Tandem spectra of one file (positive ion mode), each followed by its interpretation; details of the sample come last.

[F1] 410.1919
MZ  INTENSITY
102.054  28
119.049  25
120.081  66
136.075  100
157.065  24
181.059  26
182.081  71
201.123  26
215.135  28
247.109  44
Low-mass fragments fit 120.081 C8H10N+, 102.054 C4H8NO2+. Possible markers: 120.081 (phenylalanine immonium). RT = 1.7 min

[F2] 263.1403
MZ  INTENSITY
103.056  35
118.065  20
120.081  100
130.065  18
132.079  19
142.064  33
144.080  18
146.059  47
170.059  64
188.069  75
Ion C14H19N2O3+, likely [M+H]+ of C14H18N2O3; structure open. This scan alone may not settle the call. RT = 1.8 min.
Annotated peaks: 103.056: C8H7+; 118.065: C8H8N+; 120.081: C8H10N+; 130.065: C9H8N+; 142.064: C10H8N+; 144.080: C10H10N+; 146.059: C9H8NO+; 170.059: C11H8NO+; 188.069: C11H10NO2+

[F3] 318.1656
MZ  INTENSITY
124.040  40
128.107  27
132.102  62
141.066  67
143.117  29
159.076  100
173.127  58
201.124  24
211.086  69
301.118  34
Ion C13H24N3O6+, likely [M+H]+ of C13H23N3O6; structure open. This scan alone may not settle the call. RT = 0.9 min.
Annotated peaks: 124.040: C6H6NO2+; 128.107: C7H14NO+; 132.102: C6H14NO2+; 141.066: C6H9N2O2+; 143.117: C7H15N2O+; 159.076: C6H11N2O3+; 173.127: C8H17N2O2+; 201.124: C9H17N2O3+

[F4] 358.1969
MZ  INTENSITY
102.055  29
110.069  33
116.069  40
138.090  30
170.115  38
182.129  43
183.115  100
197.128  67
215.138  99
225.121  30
Ion formula probably C16H28N3O6+. This scan alone may not settle the call. RT = 2.1 min.
Annotated peaks: 102.055: C4H8NO2+; 116.069: C5H10NO2+; 138.090: C8H12NO+; 182.129: C9H16N3O+; 183.115: C9H15N2O2+; 197.128: C10H17N2O2+; 215.138: C10H19N2O3+

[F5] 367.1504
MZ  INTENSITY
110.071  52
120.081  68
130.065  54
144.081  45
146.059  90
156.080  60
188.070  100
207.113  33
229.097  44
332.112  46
Tentatively 1-beta-D-Glucopyranosyl-L-tryptophan, NC(Cc1cn(C2OC(CO)C(O)C(O)C2O)c2ccccc12)C(=O)O or a related isomer (C17H22N2O7, [M+H]+). RT = 0.8 min.
Candidates for C17H22N2O7 [M+H]+, with the chance of each: 14% 1-beta-D-Glucopyranosyl-L-tryptophan, NC(Cc1cn(C2OC(CO)C(O)C(O)C2O)c2ccccc12)C(=O)O; 86% not listed
Annotated peaks: 120.081: C8H10N+; 130.065: C9H8N+; 144.081: C10H10N+; 146.059: C9H8NO+; 156.080: C11H10N+; 188.070: C11H10NO2+; 207.113: C11H15N2O2+; 229.097: C13H13N2O2+; 332.112: C17H18NO6+

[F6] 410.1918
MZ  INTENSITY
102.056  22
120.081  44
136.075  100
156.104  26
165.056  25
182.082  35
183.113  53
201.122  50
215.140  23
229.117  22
Ion formula probably C19H28N3O7+. RT = 1.3 min.
Candidates for C19H27N3O7 [M+H]+, with the chance of each: 7% Val-Glu-Tyr, CC(C)C(N)C(=O)NC(CCC(=O)O)C(=O)NC(Cc1ccc(O)cc1)C(=O)O; 6% Leu-Asp-Tyr, CC(C)CC(N)C(=O)NC(CC(=O)O)C(=O)NC(Cc1ccc(O)cc1)C(=O)O; 5% Asp-Ile-Tyr, CCC(C)C(NC(=O)C(N)CC(=O)O)C(=O)NC(Cc1ccc(O)cc1)C(=O)O; 5% Glu-Val-Tyr, CC(C)C(NC(=O)C(N)CCC(=O)O)C(=O)NC(Cc1ccc(O)cc1)C(=O)O; 77% not listed
Annotated peaks: 102.056: C4H8NO2+; 120.081: C8H10N+; 136.075: C8H10NO+; 156.104: C8H14NO2+; 165.056: C9H9O3+; 182.082: C9H12NO3+; 183.113: C9H15N2O2+; 201.122: C9H17N2O3+; 215.140: C10H19N2O3+; 229.117: C10H17N2O4+

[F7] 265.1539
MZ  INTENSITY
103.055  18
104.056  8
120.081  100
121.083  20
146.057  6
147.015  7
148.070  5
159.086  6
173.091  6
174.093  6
Ion C14H21N2O3+, likely [M+H]+ of C14H20N2O3; structure open. Class: Carboxylic acids and derivatives. RT = 1.8 min.
Annotated peaks: 103.055: C8H7+; 120.081: C8H10N+; 173.091: C7H13N2O3+; 174.093: C11H12NO+

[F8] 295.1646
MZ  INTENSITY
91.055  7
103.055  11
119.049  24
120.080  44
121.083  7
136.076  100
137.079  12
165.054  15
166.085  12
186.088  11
Ion C15H23N2O4+, likely [M+H]+ of C15H22N2O4; structure open. Class: Carboxylic acids and derivatives. RT = 1.4 min.
Candidates for C15H22N2O4 [M+H]+, with the chance of each: 30% 2-(6-aminohexanoylamino)-3-(4-hydroxyphenyl)propanoic acid, NCCCCCC(=O)NC(Cc1ccc(O)cc1)C(=O)O; 13% H-Leu-Tyr-OH, CC(C)CC(N)C(=O)NC(Cc1ccc(O)cc1)C(=O)O; 7% Ile-Tyr, CCC(C)C(N)C(=O)NC(Cc1ccc(O)cc1)C(=O)O; 5% H-Tyr-Ile-OH, CCC(C)C(NC(=O)C(N)Cc1ccc(O)cc1)C(=O)O; 45% not listed
Annotated peaks: 91.055: C7H7+; 103.055: C8H7+; 119.049: C8H7O+; 120.080: C8H10N+; 136.076: C8H10NO+; 165.054: C9H9O3+; 166.085: C9H12NO2+

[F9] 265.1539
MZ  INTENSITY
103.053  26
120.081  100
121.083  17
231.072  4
Tentatively Phenylalanylvaline, CC(C)C(NC(=O)C(N)Cc1ccccc1)C(=O)O or a related isomer (C14H20N2O3, [M+H]+). Class: Carboxylic acids and derivatives. RT = 1.5 min.
Candidates for C14H20N2O3 [M+H]+, with the chance of each: 63% Phenylalanylvaline, CC(C)C(NC(=O)C(N)Cc1ccccc1)C(=O)O; 37% not listed
Annotated peaks: 103.053: C8H7+; 120.081: C8H10N+

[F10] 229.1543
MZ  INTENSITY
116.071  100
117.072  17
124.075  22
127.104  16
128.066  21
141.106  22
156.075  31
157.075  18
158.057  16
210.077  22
Ion formula probably C11H21N2O3+. This scan alone may not settle the call. Much of the strong signal is not assigned to this ion. RT = 1.3 min

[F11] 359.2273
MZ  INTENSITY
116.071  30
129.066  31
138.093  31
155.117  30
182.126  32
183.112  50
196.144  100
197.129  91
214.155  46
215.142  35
Ion formula probably C16H31N4O5+. This spectrum alone may not be enough to confirm it. RT = 1.9 min.
Annotated peaks: 116.071: C5H10NO2+; 129.066: C5H9N2O2+; 138.093: C8H12NO+; 155.117: C8H15N2O+; 183.112: C9H15N2O2+; 196.144: C10H18N3O+; 197.129: C10H17N2O2+; 214.155: C10H20N3O2+

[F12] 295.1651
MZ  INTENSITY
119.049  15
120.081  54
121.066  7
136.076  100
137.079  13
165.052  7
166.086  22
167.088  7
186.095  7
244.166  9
Ion C15H23N2O4+, likely [M+H]+ of C15H22N2O4; structure open. Class: Carboxylic acids and derivatives. RT = 1.4 min.
Annotated peaks: 119.049: C8H7O+; 120.081: C8H10N+; 121.066: C8H9O+; 136.076: C8H10NO+; 166.086: C9H12NO2+

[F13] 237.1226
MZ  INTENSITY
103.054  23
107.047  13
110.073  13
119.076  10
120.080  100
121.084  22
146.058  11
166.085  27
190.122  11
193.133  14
Ion C12H17N2O3+, likely [M+H]+ of C12H16N2O3; structure open. Class: Carboxylic acids and derivatives. RT = 1.0 min.
Candidates for C12H16N2O3 [M+H]+, with the chance of each: 39% beta-Ala-Phe, NCCC(=O)NC(Cc1ccccc1)C(=O)O; 5% Ala-phe, CC(N)C(=O)NC(Cc1ccccc1)C(=O)O; 56% not listed
Annotated peaks: 103.054: C8H7+; 107.047: C2H7N2O3+; 120.080: C8H10N+; 193.133: C11H17N2O+

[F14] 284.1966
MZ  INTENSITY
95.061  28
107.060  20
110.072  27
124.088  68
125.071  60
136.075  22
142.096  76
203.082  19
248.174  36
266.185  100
Formula candidates: C14H26N3O3+, score 0.86. The first would be C14H25N3O3 as [M+H]+. Under C14H26N3O3+: peaks explained: 266.185 C14H24N3O2+, 248.174 C14H22N3O+, 142.096 C6H12N3O+, 136.075 C8H10NO+, 125.071 C6H9N2O+, 124.088 C6H10N3+, 110.072 C5H8N3+, 107.060 C6H7N2+, 95.061 C5H7N2+. Mass differences fit H2O to 266.185, 2 H2O to 248.174. RT = 0.8 min

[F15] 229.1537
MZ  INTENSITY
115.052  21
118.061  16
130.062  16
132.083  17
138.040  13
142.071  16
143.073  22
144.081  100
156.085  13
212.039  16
Formula candidates: C11H21N2O3+, score 0.12. RT = 2.0 min

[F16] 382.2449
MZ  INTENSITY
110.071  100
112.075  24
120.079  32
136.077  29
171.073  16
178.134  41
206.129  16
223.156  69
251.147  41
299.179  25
Ion formula probably C18H32N5O4+. RT = 1.8 min.
Candidates for C18H31N5O4 [M+H]+, with the chance of each: 15% CC(C)CC(NC(=O)C(CC(C)C)NC(=O)C(N)Cc1cnc[nH]1)C(=O)O; 11% CCC(C)C(NC(=O)C(NC(=O)C(N)Cc1cnc[nH]1)C(C)CC)C(=O)O; 10% CC(C)CC(N)C(=O)NC(Cc1cnc[nH]1)C(=O)NC(CC(C)C)C(=O)O; 4% CCC(C)C(NC(=O)C(N)Cc1cnc[nH]1)C(=O)NC(CC(C)C)C(=O)O; 4% CCC(C)C(NC(=O)C(Cc1cnc[nH]1)NC(=O)C(N)CC(C)C)C(=O)O; 56% not listed
Annotated peaks: 110.071: C5H8N3+; 136.077: C8H10NO+; 178.134: C10H16N3+; 206.129: C11H16N3O+; 223.156: C11H19N4O+

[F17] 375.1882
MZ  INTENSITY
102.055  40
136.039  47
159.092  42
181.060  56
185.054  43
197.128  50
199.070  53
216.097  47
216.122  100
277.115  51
Ion C15H27N4O7+, likely [M+H]+ of C15H26N4O7; structure open. This scan alone may not settle the call. RT = 0.8 min.
Candidates for C15H26N4O7 [M+H]+, with the chance of each: 11% Asn-Glu-Leu, CC(C)CC(NC(=O)C(CCC(=O)O)NC(=O)C(N)CC(N)=O)C(=O)O; 7% Asn-Glu-Ile, CCC(C)C(NC(=O)C(CCC(=O)O)NC(=O)C(N)CC(N)=O)C(=O)O; 82% not listed
Annotated peaks: 102.055: C4H8NO2+; 136.039: C7H6NO2+; 159.092: C10H11N2+; 181.060: C8H9N2O3+; 197.128: C10H17N2O2+; 199.070: C8H11N2O4+; 216.097: C8H14N3O4+; 277.115: C9H17N4O6+

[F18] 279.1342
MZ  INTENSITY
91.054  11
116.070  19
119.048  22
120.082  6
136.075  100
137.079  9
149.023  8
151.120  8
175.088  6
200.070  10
Ion C14H19N2O4+, likely [M+H]+ of C14H18N2O4; structure open. Class: Carboxylic acids and derivatives. RT = 0.8 min.
Annotated peaks: 91.054: C7H7+; 116.070: C5H10NO2+; 119.048: C8H7O+; 120.082: C8H10N+; 136.075: C8H10NO+; 149.023: C8H5O3+; 175.088: C10H11N2O+; 200.070: C12H10NO2+

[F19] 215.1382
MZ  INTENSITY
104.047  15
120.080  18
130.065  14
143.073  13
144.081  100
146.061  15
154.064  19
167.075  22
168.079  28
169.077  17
Formula candidates: C10H19N2O3+, score 0.11. RT = 2.1 min

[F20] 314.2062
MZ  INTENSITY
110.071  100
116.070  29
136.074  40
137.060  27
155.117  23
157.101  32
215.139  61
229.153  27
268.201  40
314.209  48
Ion formula probably C15H28N3O4+. This scan alone may not settle the call. RT = 1.1 min.
Annotated peaks: 110.071: C5H8N3+; 116.070: C5H10NO2+; 137.060: C8H9O2+; 155.117: C8H15N2O+; 157.101: C12H13+; 215.139: C10H19N2O3+; 229.153: C11H21N2O3+; 268.201: C14H26N3O2+; 314.209: C15H28N3O4+ (precursor)

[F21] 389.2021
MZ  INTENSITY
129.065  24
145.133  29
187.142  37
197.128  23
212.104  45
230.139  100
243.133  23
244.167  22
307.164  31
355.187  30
Ion formula probably C16H29N4O7+. This scan alone may not settle the call. RT = 0.9 min.
Annotated peaks: 129.065: C5H9N2O2+; 145.133: C7H17N2O+; 187.142: C9H19N2O2+; 197.128: C10H17N2O2+; 212.104: C9H14N3O3+; 230.139: C11H20NO4+; 244.167: C11H22N3O3+

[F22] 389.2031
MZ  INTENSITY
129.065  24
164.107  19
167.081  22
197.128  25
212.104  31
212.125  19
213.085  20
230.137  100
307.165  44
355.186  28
Ion C16H29N4O7+, likely [M+H]+ of C16H28N4O7; structure open. RT = 1.0 min.
Candidates for C16H28N4O7 [M+H]+, with the chance of each: 7% Glu-Gln-Leu, CC(C)CC(NC(=O)C(CCC(N)=O)NC(=O)C(N)CCC(=O)O)C(=O)O; 4% Gln-Glu-Ile, CCC(C)C(NC(=O)C(CCC(=O)O)NC(=O)C(N)CCC(N)=O)C(=O)O; 89% not listed
Annotated peaks: 129.065: C5H9N2O2+; 164.107: C10H14NO+; 167.081: C8H11N2O2+; 197.128: C10H17N2O2+; 212.104: C9H14N3O3+; 212.125: C6H18N3O5+

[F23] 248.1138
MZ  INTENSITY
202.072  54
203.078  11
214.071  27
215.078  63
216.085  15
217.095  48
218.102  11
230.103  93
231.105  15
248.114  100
Ion C11H14N5O2+, likely [M+H]+ of C11H13N5O2; structure open. RT = 1.0 min.
Candidates for C11H13N5O2 [M+H]+, with the chance of each: 17% CC(CO)c1cn2c3nc[nH]c3c(=O)n(C)c2n1 (in silico); 83% not listed
Annotated peaks: 202.072: C9H8N5O+; 214.071: C10H8N5O+; 230.103: C11H12N5O+; 248.114: C11H14N5O2+ (precursor)

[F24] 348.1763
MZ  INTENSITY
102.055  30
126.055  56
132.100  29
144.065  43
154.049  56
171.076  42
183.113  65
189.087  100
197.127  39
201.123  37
Tentatively Ser-Glu-Ile, CCC(C)C(NC(=O)C(CCC(=O)O)NC(=O)C(N)CO)C(=O)O or a related isomer (C14H25N3O7, [M+H]+). This scan alone may not settle the call. RT = 0.8 min.
Candidates for C14H25N3O7 [M+H]+, with the chance of each: 11% Ser-Glu-Leu, CC(C)CC(NC(=O)C(CCC(=O)O)NC(=O)C(N)CO)C(=O)O; 9% Ser-Glu-Ile, CCC(C)C(NC(=O)C(CCC(=O)O)NC(=O)C(N)CO)C(=O)O; 80% not listed
Annotated peaks: 102.055: C4H8NO2+; 126.055: C6H8NO2+; 144.065: C6H10NO3+; 154.049: C7H8NO3+; 171.076: C7H11N2O3+; 183.113: C9H15N2O2+; 189.087: C7H13N2O4+; 197.127: C10H17N2O2+; 201.123: C9H17N2O3+

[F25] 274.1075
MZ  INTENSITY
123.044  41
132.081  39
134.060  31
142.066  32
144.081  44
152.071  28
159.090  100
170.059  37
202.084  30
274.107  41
Ion formula probably C15H16NO4+. RT = 1.3 min.
Candidates for C15H15NO4 [M+H]+, with the chance of each: 25% Zelandopam, Oc1ccc(C2CNCc3c2ccc(O)c3O)cc1O; 75% not listed
Annotated peaks: 123.044: C7H7O2+; 132.081: C9H10N+; 134.060: C8H8NO+; 142.066: C10H8N+; 144.081: C10H10N+; 152.071: C8H10NO2+; 170.059: C11H8NO+; 274.107: C15H16NO4+ (precursor)

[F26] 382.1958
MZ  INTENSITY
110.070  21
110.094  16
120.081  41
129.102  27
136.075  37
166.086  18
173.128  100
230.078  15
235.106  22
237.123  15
Ion formula probably C18H28N3O6+. This spectrum alone may not be enough to confirm it. RT = 1.2 min.
Annotated peaks: 110.070: C5H8N3+; 120.081: C8H10N+; 129.102: C6H13N2O+; 136.075: C8H10NO+; 166.086: C9H12NO2+; 173.128: C8H17N2O2+; 230.078: C8H12N3O5+; 237.123: C12H17N2O3+

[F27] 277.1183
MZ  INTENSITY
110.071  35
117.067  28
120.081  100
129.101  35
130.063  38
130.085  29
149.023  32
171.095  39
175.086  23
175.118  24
Ion C14H17N2O4+, likely [M+H]+ of C14H16N2O4; structure open. This scan alone may not settle the call. RT = 1.0 min.
Candidates for C14H16N2O4 [M+H]+, with the chance of each: 19% Oxagrelate, CCOC(=O)c1c(C)cc2c(CO)n[nH]c(=O)c2c1C; 81% not listed
Annotated peaks: 117.067: C4H9N2O2+; 120.081: C8H10N+; 129.101: C6H13N2O+; 130.085: C6H12NO2+; 149.023: C8H5O3+; 175.086: C10H11N2O+

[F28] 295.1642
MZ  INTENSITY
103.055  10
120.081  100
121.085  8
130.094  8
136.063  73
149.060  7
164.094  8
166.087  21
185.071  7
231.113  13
Ion formula probably C15H23N2O4+. This scan alone may not settle the call. RT = 1.1 min.
Annotated peaks: 103.055: C8H7+; 120.081: C8H10N+; 149.060: C9H9O2+; 164.094: C6H14NO4+; 166.087: C9H12NO2+; 231.113: C13H15N2O2+

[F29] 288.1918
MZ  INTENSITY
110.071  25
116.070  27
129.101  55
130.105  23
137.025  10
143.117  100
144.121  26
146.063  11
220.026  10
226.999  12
Ion formula probably C13H26N3O4+. RT = 2.0 min.
Annotated peaks: 110.071: C5H8N3+; 116.070: C5H10NO2+; 129.101: C6H13N2O+; 137.025: C7H5O3+; 143.117: C7H15N2O+

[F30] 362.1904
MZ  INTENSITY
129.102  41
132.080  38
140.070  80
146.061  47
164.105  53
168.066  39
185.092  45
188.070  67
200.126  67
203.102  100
Ion formula probably C15H28N3O7+. This spectrum alone may not be enough to confirm it. RT = 1.1 min.
Annotated peaks: 129.102: C6H13N2O+; 132.080: C9H10N+; 140.070: C7H10NO2+; 146.061: C9H8NO+; 168.066: C8H10NO3+; 185.092: C8H13N2O3+; 188.070: C11H10NO2+; 203.102: C8H15N2O4+

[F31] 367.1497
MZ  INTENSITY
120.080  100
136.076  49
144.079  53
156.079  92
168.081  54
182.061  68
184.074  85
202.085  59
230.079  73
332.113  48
Formula candidates: C17H23N2O7+, score 0.11. Mass differences fit H2O + NH3 to 332.113. RT = 1.4 min

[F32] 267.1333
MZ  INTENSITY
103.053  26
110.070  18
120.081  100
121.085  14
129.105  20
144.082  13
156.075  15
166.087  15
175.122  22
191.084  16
Ion formula probably C13H19N2O4+. This scan alone may not settle the call. RT = 1.0 min.
Annotated peaks: 103.053: C8H7+; 120.081: C8H10N+; 144.082: C10H10N+; 166.087: C9H12NO2+; 175.122: C11H15N2+; 191.084: C10H11N2O2+

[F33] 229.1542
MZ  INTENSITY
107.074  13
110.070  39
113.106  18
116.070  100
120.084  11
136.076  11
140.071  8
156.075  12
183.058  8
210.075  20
Ion formula probably C11H21N2O3+. This scan alone may not settle the call. RT = 1.2 min.
Annotated peaks: 113.106: C6H13N2+; 116.070: C5H10NO2+; 136.076: C8H10NO+; 140.071: C7H10NO2+

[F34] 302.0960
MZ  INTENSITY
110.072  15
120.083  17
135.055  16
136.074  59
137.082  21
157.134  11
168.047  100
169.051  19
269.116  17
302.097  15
Tentatively Cc1c[nH]c(CSc2nc3ccc(O)cc3[nH]2)c(C)c1=O (C15H15N3O2S, [M+H]+). Class: Benzimidazoles. This scan alone may not settle the call. RT = 2.0 min.
Candidates for C15H15N3O2S [M+H]+, with the chance of each: 53% Cc1c[nH]c(CSc2nc3ccc(O)cc3[nH]2)c(C)c1=O; 3% COc1ccnc(CSc2nc3c(O)cccc3[nH]2)c1C (in silico); 44% not listed
Annotated peaks: 110.072: C5H8N3+; 135.055: C7H7N2O+; 136.074: C8H10NO+; 168.047: C8H10NOS+; 302.097: C15H16N3O2S+ (precursor)

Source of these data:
The study covers: Homo sapiens, Rattus norvegicus
Mass spectrometer: maXis
Preparation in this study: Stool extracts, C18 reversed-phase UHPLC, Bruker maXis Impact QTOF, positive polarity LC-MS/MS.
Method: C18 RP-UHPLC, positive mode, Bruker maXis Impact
Material: stool
Data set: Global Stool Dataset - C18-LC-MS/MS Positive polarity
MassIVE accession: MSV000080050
